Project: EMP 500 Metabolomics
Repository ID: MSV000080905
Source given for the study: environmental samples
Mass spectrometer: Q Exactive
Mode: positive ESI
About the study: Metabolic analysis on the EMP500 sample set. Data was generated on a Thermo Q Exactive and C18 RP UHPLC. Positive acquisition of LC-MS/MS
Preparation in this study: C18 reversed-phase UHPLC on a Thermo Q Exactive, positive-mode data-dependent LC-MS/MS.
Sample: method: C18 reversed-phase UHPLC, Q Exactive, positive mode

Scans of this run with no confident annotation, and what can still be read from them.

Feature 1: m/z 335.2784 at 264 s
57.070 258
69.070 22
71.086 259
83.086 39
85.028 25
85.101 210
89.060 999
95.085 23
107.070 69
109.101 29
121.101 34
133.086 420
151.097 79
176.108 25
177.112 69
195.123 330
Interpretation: [M+H]+ of C18H38O5; a weak lead is 2-[2-[2-(2-decoxyethoxy)ethoxy]ethoxy]ethanol, CCCCCCCCCCOCCOCCOCCOCCO or something close to it. Likely class: Organooxygen compounds. Confidence 0.69.
Peak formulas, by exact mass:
- m/z 195.123 C8H19O5+ (loss of C10H20)
- m/z 151.097 C6H15O4+ (loss of C12H24O)
- m/z 107.070 C4H11O3+
- m/z 85.101 C6H13+
- m/z 71.086 C5H11+
- m/z 57.070 C4H9+
Chance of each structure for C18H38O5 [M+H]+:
- 0.69 2-[2-[2-(2-decoxyethoxy)ethoxy]ethoxy]ethanol, CCCCCCCCCCOCCOCCOCCOCCO
- 0.31 other

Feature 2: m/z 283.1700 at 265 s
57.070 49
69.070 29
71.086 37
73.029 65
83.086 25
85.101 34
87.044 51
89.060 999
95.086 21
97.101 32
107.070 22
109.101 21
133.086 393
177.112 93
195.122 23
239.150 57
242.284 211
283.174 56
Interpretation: Low-mass fragments fit 133.086 C6H13O3+, 89.060 C4H9O2+, 87.044 C4H7O2+, 73.029 C3H5O2+.

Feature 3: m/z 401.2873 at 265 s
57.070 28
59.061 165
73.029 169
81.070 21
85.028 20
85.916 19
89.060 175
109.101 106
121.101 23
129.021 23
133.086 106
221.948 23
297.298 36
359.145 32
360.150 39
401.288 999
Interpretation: C20H42NaO6+; most likely C20H42O6 as [M+Na]+. No structure assigned. This ion alone may not settle the call. Confidence 0.74.
Peak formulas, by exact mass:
- m/z 401.288 C20H42NaO6+ precursor
- m/z 133.086 C6H13O3+
- m/z 121.101 C9H13+
- m/z 109.101 C8H13+
- m/z 89.060 C4H9O2+
- m/z 85.028 C4H5O2+
- m/z 81.070 C6H9+
- m/z 73.029 C3H5O2+
- m/z 57.070 C4H9+

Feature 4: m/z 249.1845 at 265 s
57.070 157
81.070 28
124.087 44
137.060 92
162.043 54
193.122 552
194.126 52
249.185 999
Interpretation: [M+H]+ of C16H24O2, probably 3',5'-Bis(tert-butyl)-4'-hydroxyacetophenone, CC(=O)c1cc(C(C)(C)C)c(O)c(C(C)(C)C)c1. Confidence 0.74.
Peak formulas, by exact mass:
- m/z 249.185 C16H25O2+ precursor
- m/z 193.122 C12H17O2+ (loss of C4H8)
- m/z 137.060 C8H9O2+ (loss of C8H16)
- m/z 81.070 C6H9+ (loss of C10H16O2)
- m/z 57.070 C4H9+ (loss of C12H16O2)
Chance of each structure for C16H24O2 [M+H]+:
- 0.74 3',5'-Bis(tert-butyl)-4'-hydroxyacetophenone, CC(=O)c1cc(C(C)(C)C)c(O)c(C(C)(C)C)c1
- 0.03 1-(3,5-ditert-butyl-2-hydroxyphenyl)ethanone, CC(=O)c1cc(C(C)(C)C)cc(C(C)(C)C)c1O
- 0.03 7-tert-butyl-2,2,8-trimethyl-3,4-dihydrochromen-6-ol, Cc1c2c(cc(O)c1C(C)(C)C)CCC(C)(C)O2
- 0.20 other

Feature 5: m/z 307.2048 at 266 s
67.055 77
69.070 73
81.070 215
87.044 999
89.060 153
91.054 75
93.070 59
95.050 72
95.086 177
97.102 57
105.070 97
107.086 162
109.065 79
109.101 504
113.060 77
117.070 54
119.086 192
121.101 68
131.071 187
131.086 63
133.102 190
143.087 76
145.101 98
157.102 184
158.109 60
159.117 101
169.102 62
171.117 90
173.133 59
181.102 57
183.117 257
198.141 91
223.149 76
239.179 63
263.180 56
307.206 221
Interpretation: Best ion formula, uncertain: C20H28NaO+. This ion alone may not settle the call. Confidence 0.65.
Peak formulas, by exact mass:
- m/z 307.206 C20H28NaO+ precursor
- m/z 239.179 C18H23+ (loss of C2H5NaO)
- m/z 223.149 C17H19+ (loss of C3H9NaO)
- m/z 183.117 C14H15+ (loss of C6H13NaO)
- m/z 181.102 C14H13+ (loss of C6H15NaO)
- m/z 173.133 C13H17+ (loss of C7H11NaO)
- m/z 171.117 C13H15+ (loss of C7H13NaO)
- m/z 159.117 C12H15+ (loss of C8H13NaO)
- m/z 157.102 C12H13+ (loss of C8H15NaO)
- m/z 145.101 C11H13+ (loss of C9H15NaO)
- m/z 133.102 C10H13+ (loss of C10H15NaO)
- m/z 131.086 C10H11+ (loss of C10H17NaO)
- m/z 121.101 C9H13+ (loss of C11H15NaO)
- m/z 119.086 C9H11+ (loss of C11H17NaO)
- m/z 117.070 C9H9+ (loss of C11H19NaO)
- m/z 109.101 C8H13+ (loss of C12H15NaO)
- m/z 109.065 C7H9O+ (loss of C13H19Na)
- m/z 107.086 C8H11+
- m/z 105.070 C8H9+
- m/z 97.102 C7H13+
- m/z 95.086 C7H11+
- m/z 95.050 C6H7O+
- m/z 93.070 C7H9+
- m/z 91.054 C7H7+
- m/z 81.070 C6H9+
- m/z 69.070 C5H9+
- m/z 67.055 C5H7+

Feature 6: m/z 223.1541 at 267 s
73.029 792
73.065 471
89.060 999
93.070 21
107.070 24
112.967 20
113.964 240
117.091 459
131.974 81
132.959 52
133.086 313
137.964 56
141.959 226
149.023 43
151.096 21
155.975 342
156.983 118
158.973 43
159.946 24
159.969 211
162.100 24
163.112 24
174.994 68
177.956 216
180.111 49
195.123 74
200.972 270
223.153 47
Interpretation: [M+H]+ of C10H22O5; best candidate, uncertain: 3,6,9,12-Tetraoxatetradecan-1-ol, CCOCCOCCOCCOCCO. Likely class: Organooxygen compounds. This scan alone may not settle the call. Confidence 0.65.
Peak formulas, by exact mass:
- m/z 223.153 C10H23O5+ precursor
- m/z 195.123 C8H19O5+ (loss of C2H4)
- m/z 133.086 C6H13O3+ (loss of C4H10O2)
- m/z 117.091 C6H13O2+ (loss of C4H10O3)
- m/z 89.060 C4H9O2+ (loss of C6H14O3)
- m/z 73.065 C4H9O+ (loss of C6H14O4)
- m/z 73.029 C3H5O2+ (loss of C7H18O3)
Chance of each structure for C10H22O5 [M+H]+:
- 0.65 3,6,9,12-Tetraoxatetradecan-1-ol, CCOCCOCCOCCOCCO
- 0.35 other

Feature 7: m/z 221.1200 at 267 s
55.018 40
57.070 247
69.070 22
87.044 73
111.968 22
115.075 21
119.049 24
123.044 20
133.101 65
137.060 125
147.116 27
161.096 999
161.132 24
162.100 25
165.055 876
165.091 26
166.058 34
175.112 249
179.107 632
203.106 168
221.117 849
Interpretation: Low-mass fragments fit 87.044 C4H7O2+, 57.070 C4H9+.

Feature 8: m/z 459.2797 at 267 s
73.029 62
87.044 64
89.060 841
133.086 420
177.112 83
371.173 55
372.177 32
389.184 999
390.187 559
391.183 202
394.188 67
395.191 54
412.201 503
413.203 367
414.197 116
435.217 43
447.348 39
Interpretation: The ion is C20H43O11+. Much of the strong signal is not assigned to this ion.
